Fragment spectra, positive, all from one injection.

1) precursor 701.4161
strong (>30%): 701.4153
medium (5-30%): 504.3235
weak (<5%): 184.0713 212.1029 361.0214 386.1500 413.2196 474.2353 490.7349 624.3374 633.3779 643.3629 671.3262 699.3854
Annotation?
Formula: undetermined. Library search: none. RT 268 s.

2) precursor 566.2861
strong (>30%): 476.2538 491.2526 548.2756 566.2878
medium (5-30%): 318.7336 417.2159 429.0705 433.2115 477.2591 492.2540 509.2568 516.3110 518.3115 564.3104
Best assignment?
Losses from the precursor: H2O to 548.2756, C2H5NO2 to 491.2526. Formula: undetermined. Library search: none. RT 273 s.

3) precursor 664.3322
strong (>30%): 410.2701 [C26H36NO3+] 420.2489 [C24H36O6+•] 438.2628 [C27H36NO4+]
medium (5-30%): 273.2281 303.1873 356.1918 [C14H30NO9+] 374.2419 376.2592 [C23H36O4+•] 392.2608 393.2632 [C23H37O5+] 394.2734 [C26H36NO2+] 439.2653 476.2516 484.2685 [C28H38NO6+]
Identity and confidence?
Tentative composition C34H50NO12+. This scan alone may not settle the call. RT 261 s.

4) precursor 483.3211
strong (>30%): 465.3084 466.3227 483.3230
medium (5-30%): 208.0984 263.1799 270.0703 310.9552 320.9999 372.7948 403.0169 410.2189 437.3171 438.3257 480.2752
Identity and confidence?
Tentative composition C29H43N2O4+. This scan alone may not settle the call. RT 272 s.

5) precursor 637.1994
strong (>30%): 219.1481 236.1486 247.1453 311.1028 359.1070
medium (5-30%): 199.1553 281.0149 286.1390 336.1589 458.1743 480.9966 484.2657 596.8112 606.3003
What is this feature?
Candidate ion formulas, none certain: C30H34N2NaO12+, score 0.10. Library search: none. RT 264 s.

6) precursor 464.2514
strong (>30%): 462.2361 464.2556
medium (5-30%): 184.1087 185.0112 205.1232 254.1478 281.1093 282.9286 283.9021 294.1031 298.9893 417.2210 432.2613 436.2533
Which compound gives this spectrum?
Tentative composition C27H34N3O4+. This scan alone may not settle the call. RT 248 s.

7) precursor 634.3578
strong (>30%): 390.2765 [C24H38O4+•] 408.2913 [C27H38NO2+] 409.2921 426.2975 [C24H42O6+•]
medium (5-30%): 184.0723 [C9H12O4+•] 255.2131 273.2223 [C19H29O+] 291.2301 391.2805 427.3029 450.3081 468.3091 [C29H42NO4+] 543.2468 552.3287
Which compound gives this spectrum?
Tentative composition C34H52NO10+. RT 289 s.

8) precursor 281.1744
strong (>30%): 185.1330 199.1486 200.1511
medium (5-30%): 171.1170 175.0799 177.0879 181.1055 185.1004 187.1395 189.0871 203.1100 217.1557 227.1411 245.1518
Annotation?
Likely formula C16H24O4 ([M+H]+, ion C16H25O4+). RT 266 s.

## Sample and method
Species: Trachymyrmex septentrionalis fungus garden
Acquired on: maXis
Study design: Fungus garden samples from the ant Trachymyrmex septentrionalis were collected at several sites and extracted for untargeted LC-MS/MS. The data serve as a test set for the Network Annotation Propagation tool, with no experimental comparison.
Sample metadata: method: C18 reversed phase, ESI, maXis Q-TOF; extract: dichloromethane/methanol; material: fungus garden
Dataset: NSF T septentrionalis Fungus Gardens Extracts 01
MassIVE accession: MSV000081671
